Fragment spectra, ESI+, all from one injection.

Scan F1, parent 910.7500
549.4877,115 C35H65O4+
573.4859,252 C37H65O4+
575.4987,579 C37H67O4+
595.4703,81 C39H63O4+
597.4833,45 C39H65O4+
599.5025,107 C39H67O4+
613.4811,210 C39H65O5+
615.4869,46
615.5123,41
619.4732,52
621.4976,56
875.7123,999 C57H95O6+
893.7215,286 C57H97O7+
Assignment: Tentative composition C57H100NO7+. Retention time: 533 s.

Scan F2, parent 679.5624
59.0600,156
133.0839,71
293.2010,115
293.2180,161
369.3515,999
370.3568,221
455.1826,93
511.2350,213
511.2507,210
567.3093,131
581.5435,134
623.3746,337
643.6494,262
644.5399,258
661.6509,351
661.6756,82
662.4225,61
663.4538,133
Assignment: Tentative composition C45H75O4+. This scan alone may not settle the call. Retention time: 530 s.

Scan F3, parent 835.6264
88.1125,43
184.0707,18
355.0825,10
356.0694,25
357.0665,22
524.5078,11
536.4330,25 C35H61KO+•
547.4724,17 C35H63O4+
548.4855,32
550.4885,18
575.5010,99 C37H67O4+
576.5079,219 C37H68O4+•
603.5345,59 C39H71O4+
604.5428,136 C39H72O4+•
715.4641,30
818.6918,14
818.7252,14
835.6211,999 precursor
Assignment: Tentative composition C51H88KO6+. Retention time: 569 s.

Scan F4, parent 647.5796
243.2139,8
279.2300,66 C18H31O2+
359.2947,33 C24H39O2+
367.3356,26 C27H43+
369.3514,151 C27H45+
371.2938,14 C25H39O2+
385.3059,9
439.3629,11
477.4453,9 C35H57+
535.4527,11 C37H59O2+
640.6312,7
647.5774,999 precursor
Assignment: A weak lead: CE 18:3, C45H74O2, [M+H]+. Retention time: 552 s.

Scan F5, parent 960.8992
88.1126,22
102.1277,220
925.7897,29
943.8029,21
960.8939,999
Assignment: Tentative composition C61H118NO6+. Class: Glycerolipids. Retention time: 637 s.

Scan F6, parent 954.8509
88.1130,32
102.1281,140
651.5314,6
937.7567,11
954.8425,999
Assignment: Tentative composition C61H112NO6+. Retention time: 604 s.

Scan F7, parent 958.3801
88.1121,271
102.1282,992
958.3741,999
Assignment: Low-mass fragments fit 102.1282 C6H16N+, 88.1121 C5H14N+. Retention time: 627 s.

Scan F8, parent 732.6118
359.2832,10
411.3428,17
433.3336,67
435.3508,136
437.3613,92 C27H49O4+
439.3722,11
461.3628,26 C29H49O4+
487.3772,23 C31H51O4+
515.3975,14 C32H53NO4+•
521.4568,14 C33H61O4+
545.4682,18
573.4719,14 C36H63NO4+•
573.4995,47
599.5079,125
697.5703,38 C45H77O5+
715.5780,39
715.6047,34 C45H81NO5+•
732.6151,999 precursor
Assignment: Ion formula C45H82NO6+; adduct and structure open. Class: Glycerolipids. Retention time: 522 s.

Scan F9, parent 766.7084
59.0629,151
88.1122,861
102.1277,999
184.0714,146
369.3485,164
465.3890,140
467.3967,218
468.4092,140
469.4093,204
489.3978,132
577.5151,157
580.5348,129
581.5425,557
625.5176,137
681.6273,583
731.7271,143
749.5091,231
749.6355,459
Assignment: Low-mass fragments fit 102.1277 C6H16N+, 88.1122 C5H14N+. Retention time: 559 s.

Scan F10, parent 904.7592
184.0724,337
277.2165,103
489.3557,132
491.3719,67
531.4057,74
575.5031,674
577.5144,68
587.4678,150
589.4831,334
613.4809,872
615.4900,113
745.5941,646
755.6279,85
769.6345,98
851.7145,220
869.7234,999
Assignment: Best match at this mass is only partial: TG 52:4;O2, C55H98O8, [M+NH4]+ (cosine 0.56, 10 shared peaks). Retention time: 511 s.

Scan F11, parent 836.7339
88.1124,541
523.4724,117 C33H63O4+
549.4850,304 C35H65O4+
551.5024,205 C35H67O4+
563.4654,53 C35H63O5+
575.5060,51
577.5175,999 C37H69O4+
605.5491,125 C39H73O4+
819.7098,52 C51H95O7+
Assignment: Tentative composition C51H98NO7+. Retention time: 588 s.

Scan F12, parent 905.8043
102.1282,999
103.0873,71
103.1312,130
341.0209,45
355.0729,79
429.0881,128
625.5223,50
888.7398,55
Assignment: Low-mass fragments fit 103.0873 C4H11N2O+, 102.1282 C6H16N+. Retention time: 606 s.

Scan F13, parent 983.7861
59.0624,330
88.1127,401 C5H14N+
281.0474,205
297.1028,154 C20H13N2O+
355.0768,154
430.0956,236
504.1020,146
505.1042,173
599.4920,155 C41H63N2O+
797.6706,146 C50H89N2O5+
898.7042,999 C62H92NO3+
901.7267,152 C59H97O6+
923.6904,825
923.7314,285 C61H97NO5+•
924.6545,147
925.7139,144 C60H95NO6+•
925.7397,329 C60H97N2O5+
967.2538,144
Assignment: Tentative composition C63H103N2O6+. This ion alone may not settle the call. Retention time: 587 s.

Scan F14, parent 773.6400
59.0639,37
69.0484,9
111.0912,16 C6H11N2+
184.0687,34
185.0840,6
301.1367,8 C13H21N2O6+
369.3352,13 C23H45O3+
413.2636,83 C21H37N2O6+
491.3640,24
545.4432,10 C34H59NO4+•
688.5703,6
713.4896,44
755.8270,12
773.6364,999 precursor
Assignment: Tentative composition C47H85N2O6+. This ion alone may not settle the call. Retention time: 522 s.

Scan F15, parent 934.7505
59.0621,42
88.1123,80
339.2853,48
589.4904,54
604.5449,46 C42H70NO+
607.5588,53
613.4811,87 C39H65O5+
621.5035,49 C38H69O6+
623.5016,999 C41H67O4+
625.5165,408 C41H69O4+
633.5057,68 C39H69O6+
637.4821,43 C41H65O5+
649.5202,47 C43H69O4+
651.5225,42
899.7629,95
917.7296,471
Assignment: C59H100NO7+; most likely C59H96O7 as [M+NH4]+. No structure assigned. Class: Glycerolipids. Retention time: 574 s.

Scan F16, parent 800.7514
264.2669,199 C18H34N+
479.4042,42
502.4978,198 C34H64NO+
718.6035,245
782.7416,999 C52H96NO3+
800.7435,382 precursor
Assignment: C52H98NO4+; most likely C52H97NO4 as [M+H]+. No structure assigned. Retention time: 566 s.
Candidates for C52H97NO4 [M+H]+, with the chance of each: CCCCCC=CCC=CCCCCCCCC(=O)OCC(NC(=O)CCCCCCCCCCCCCCC)C(O)C=CCCCCCCCCCCCCC (in silico) 0.18; something else 0.82

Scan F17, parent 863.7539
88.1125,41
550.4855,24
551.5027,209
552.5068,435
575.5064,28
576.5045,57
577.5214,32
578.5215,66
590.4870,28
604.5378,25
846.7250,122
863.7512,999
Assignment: Mass differences fit NH3 to 846.7250. Low-mass fragments fit 88.1125 C5H14N+. Retention time: 593 s.

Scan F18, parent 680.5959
277.2157,127 C18H29O2+
295.2258,370 C18H31O3+
369.3515,999 C27H45+
495.2636,134
551.3301,144
607.3962,165
663.4534,657
663.5701,590 C45H75O3+
Assignment: [M+NH4]+ of C45H74O3; a weak lead is CCCc1oc(CCCCCCCCC(=O)OC2CCC3(C)C(=CCC4C3CCC3(C)C(C(C)CCCC(C)C)CCC43)C2)c(C)c1C or something close to it. Class: Steroids and steroid derivatives. Retention time: 568 s.

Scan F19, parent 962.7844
367.3335,22
368.3427,23
369.3503,51
370.3539,40
599.5078,26
601.5217,119 C40H68NNaO+•
623.5106,29
627.5233,23
643.4705,31
648.5661,28
649.5820,27 C44H75NO2+•
665.5085,21
683.6255,44 C44H84NaO3+
684.6223,21 C43H83NNaO3+
927.7449,244
945.7319,49
945.7824,39
962.7704,999 precursor
Assignment: Tentative composition C59H105NNaO7+. This ion alone may not settle the call. Retention time: 554 s.

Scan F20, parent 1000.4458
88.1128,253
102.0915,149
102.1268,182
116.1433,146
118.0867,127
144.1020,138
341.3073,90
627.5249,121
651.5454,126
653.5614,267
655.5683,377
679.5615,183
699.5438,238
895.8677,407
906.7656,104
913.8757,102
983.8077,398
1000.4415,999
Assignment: Low-mass fragments fit 144.1020 C7H14NO2+, 118.0867 C5H12NO2+, 116.1433 C7H18N+, 102.1268 C6H16N+, 102.0915 C5H12NO+, 88.1128 C5H14N+. Retention time: 627 s.

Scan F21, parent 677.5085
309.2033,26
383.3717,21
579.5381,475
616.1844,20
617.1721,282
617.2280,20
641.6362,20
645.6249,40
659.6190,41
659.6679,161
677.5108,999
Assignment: Reads as inorganic or metal-containing ion. Retention time: 522 s.

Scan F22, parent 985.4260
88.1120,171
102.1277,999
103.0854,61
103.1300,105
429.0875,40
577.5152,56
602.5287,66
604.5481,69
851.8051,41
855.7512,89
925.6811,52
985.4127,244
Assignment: Low-mass fragments fit 103.0854 C4H11N2O+, 102.1277 C6H16N+, 88.1120 C5H14N+. Retention time: 630 s.

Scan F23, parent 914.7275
277.2145,73 C18H29O2+
285.2213,59 C20H29O+
577.5167,402 C37H69O4+
595.4696,187 C39H63O4+
597.4875,127 C39H65O4+
599.4976,180
601.5157,186 C39H69O4+
603.5325,294 C39H71O4+
613.4855,76
615.4980,705 C39H67O5+
617.5148,303
623.4999,163 C41H67O4+
641.5148,51
879.7446,773
897.7530,999
Assignment: Tentative composition C59H96NO6+. Retention time: 567 s.

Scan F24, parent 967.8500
59.0631,23
670.5875,28
690.5623,25 C42H76NO6+
690.6105,21
866.7548,15 C56H100NO5+
866.8142,34
882.7694,345 C60H100NO3+
907.7291,27
950.8092,56 C61H108NO6+
967.8473,999 precursor
Assignment: Tentative composition C61H111N2O6+. This ion alone may not settle the call. Retention time: 632 s.

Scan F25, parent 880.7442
197.0798,116 C10H13O4+
237.1089,10
311.2451,11
339.2923,9
535.4715,83 C34H63O4+
559.4734,36
561.4882,29 C36H65O4+
575.5021,17 C37H67O4+
583.4594,9
609.4900,9 C40H65O4+
621.4911,22 C37H67NO6+•
623.5049,26 C41H67O4+
625.5170,17 C41H69O4+
798.6743,34 C54H88NO3+
845.6923,13
862.8029,32
863.6899,140
880.7337,999 precursor
Assignment: Tentative composition C56H98NO6+. This scan alone may not settle the call. Retention time: 594 s.

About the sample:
Sample metadata: method: QTOF positive mode; run type: pooled QC
Data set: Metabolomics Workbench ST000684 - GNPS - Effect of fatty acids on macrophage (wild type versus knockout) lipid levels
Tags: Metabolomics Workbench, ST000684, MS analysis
